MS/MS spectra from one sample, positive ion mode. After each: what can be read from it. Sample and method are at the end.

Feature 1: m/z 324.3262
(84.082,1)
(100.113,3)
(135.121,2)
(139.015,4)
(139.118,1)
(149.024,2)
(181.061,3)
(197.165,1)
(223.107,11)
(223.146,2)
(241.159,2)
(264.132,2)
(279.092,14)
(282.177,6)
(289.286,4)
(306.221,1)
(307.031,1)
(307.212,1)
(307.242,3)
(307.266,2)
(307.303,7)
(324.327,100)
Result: Ion formula probably C21H42NO+. RT = 4.0 min

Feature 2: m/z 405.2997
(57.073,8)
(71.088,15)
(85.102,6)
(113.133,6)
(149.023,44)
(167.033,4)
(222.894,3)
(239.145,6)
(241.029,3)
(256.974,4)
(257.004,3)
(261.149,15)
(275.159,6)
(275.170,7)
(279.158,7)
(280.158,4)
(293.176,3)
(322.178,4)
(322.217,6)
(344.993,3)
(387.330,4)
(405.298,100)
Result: Small ions: 113.133 C8H17+, 85.102 C6H13+. RT = 4.3 min

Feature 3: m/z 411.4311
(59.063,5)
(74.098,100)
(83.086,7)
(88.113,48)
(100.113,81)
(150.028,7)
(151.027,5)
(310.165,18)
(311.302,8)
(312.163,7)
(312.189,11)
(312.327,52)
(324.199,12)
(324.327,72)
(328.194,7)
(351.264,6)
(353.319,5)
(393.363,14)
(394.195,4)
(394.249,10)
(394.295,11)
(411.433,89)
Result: Small ions: 100.113 C6H14N+, 88.113 C5H14N+, 83.086 C6H11+. RT = 4.4 min

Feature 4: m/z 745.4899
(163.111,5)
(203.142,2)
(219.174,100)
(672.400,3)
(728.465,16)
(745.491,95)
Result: [M+NH4]+ of C44H61N3O6; best candidate, uncertain: CC(C)(C)c1cc(Cn2c(=O)n(Cc3cc(C(C)(C)C)c(O)c(C(C)(C)C)c3)c(=O)n(Cc3cc(C(C)(C)C)c(O)c(C(C)(C)C)c3)c2=O)ccc1O. Class: Benzene and substituted derivatives. RT = 4.2 min.
Annotated peaks: 745.491 C44H65N4O6+ (precursor); 728.465 C44H62N3O6+ (loss of NH3); 219.174 C15H23O+
Structure candidates for C44H61N3O6 [M+NH4]+, most likely first: 67% CC(C)(C)c1cc(Cn2c(=O)n(Cc3cc(C(C)(C)C)c(O)c(C(C)(C)C)c3)c(=O)n(Cc3cc(C(C)(C)C)c(O)c(C(C)(C)C)c3)c2=O)ccc1O; 33% none of these

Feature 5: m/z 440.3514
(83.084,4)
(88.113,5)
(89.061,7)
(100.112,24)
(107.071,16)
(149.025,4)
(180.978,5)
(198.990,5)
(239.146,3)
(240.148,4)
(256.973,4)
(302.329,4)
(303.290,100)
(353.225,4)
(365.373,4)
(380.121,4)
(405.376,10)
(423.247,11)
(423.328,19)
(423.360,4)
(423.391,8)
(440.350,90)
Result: Small ions: 107.071 C4H11O3+, 100.112 C6H14N+, 88.113 C5H14N+. RT = 4.0 min

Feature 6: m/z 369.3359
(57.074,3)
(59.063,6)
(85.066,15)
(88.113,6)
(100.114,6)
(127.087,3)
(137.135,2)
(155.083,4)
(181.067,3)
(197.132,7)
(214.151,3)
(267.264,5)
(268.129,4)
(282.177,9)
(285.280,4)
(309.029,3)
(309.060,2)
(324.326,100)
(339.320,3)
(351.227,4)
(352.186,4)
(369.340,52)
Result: Ion formula probably C23H45O3+. A better scan would help confirm this. RT = 4.0 min

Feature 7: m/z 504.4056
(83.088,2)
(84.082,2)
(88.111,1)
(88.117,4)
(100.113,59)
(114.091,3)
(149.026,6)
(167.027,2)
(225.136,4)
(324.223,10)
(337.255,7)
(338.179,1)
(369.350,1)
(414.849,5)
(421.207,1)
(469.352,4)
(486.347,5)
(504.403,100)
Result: Formula candidates: C31H54NO4+, score 0.57. If right, neutral C31H53NO4, [M+H]+. Under C31H54NO4+: main product ions: 114.091 C6H12NO+, 100.113 C6H14N+. RT = 4.3 min

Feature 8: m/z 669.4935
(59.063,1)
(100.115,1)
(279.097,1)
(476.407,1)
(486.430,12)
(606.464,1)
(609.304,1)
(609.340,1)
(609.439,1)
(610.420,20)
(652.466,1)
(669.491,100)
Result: Neutral losses: C3H9N to 610.420. Formula candidates: C39H65N4O5+, score 0.13. RT = 4.4 min

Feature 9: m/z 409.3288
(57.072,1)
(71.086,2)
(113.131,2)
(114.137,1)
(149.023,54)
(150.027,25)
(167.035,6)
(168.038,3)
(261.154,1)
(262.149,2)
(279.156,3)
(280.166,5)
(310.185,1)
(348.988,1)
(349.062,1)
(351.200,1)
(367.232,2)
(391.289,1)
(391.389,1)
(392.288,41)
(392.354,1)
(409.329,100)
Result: Ion formula probably C23H46NaO4+. This ion alone may not settle the call. RT = 4.0 min

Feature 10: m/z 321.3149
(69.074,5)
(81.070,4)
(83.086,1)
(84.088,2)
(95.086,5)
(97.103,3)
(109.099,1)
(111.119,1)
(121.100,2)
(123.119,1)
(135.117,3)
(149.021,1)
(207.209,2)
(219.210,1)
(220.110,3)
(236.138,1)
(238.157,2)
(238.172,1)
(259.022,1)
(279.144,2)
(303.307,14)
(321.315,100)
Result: Ion formula probably C22H41O+. A better scan would help confirm this. RT = 4.4 min.
Annotated peaks: 321.315 C22H41O+ (precursor); 303.307 C22H39+ (loss of H2O); 135.117 C10H15+; 95.086 C7H11+; 83.086 C6H11+; 81.070 C6H9+

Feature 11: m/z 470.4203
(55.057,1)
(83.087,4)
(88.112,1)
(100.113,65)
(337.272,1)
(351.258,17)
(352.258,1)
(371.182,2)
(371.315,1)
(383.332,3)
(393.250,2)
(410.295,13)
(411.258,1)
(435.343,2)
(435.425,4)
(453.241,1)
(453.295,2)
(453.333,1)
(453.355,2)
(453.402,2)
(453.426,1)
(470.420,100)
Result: Ion formula probably C28H56NO4+. A better scan would help confirm this. RT = 4.2 min.
Annotated peaks: 470.420 C28H56NO4+ (precursor); 100.113 C6H14N+; 83.087 C6H11+

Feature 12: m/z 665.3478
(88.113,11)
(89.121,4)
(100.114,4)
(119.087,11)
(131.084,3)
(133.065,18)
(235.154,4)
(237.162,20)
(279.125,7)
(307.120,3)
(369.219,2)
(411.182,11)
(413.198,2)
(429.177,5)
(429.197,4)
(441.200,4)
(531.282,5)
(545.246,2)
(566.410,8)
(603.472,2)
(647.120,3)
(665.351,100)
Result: Small ions: 88.113 C5H14N+. RT = 4.3 min

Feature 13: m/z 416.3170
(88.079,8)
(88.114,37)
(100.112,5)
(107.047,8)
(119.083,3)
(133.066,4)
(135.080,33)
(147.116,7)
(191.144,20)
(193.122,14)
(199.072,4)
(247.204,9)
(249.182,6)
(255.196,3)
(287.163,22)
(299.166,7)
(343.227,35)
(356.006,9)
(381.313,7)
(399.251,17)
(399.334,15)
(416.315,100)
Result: Composition C26H42NO3+; not identified further. A better scan would help confirm this. RT = 4.3 min

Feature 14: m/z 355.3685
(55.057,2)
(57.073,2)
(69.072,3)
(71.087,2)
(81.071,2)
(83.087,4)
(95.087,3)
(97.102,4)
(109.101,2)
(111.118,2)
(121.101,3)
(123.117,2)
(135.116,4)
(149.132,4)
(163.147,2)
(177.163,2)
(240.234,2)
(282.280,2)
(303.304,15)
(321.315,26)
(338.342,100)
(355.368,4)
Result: Ion formula probably C22H47N2O+. RT = 4.4 min.
Annotated peaks: 355.368 C22H47N2O+ (precursor); 338.342 C22H44NO+ (loss of NH3); 135.116 C10H15+

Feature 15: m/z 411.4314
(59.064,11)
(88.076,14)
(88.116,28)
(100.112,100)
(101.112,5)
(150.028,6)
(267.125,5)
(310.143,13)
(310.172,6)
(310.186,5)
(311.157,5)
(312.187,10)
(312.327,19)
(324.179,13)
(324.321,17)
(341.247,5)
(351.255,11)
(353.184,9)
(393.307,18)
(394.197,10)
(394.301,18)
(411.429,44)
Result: Ion formula probably C26H55N2O+. RT = 4.0 min

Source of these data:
Sample origin: Homo sapiens
Sample: treatment: rest; clinical group: scleroderma, low risk of PAH; material: plasma; method: reversed-phase LC-MS, positive mode, QTOF
Study: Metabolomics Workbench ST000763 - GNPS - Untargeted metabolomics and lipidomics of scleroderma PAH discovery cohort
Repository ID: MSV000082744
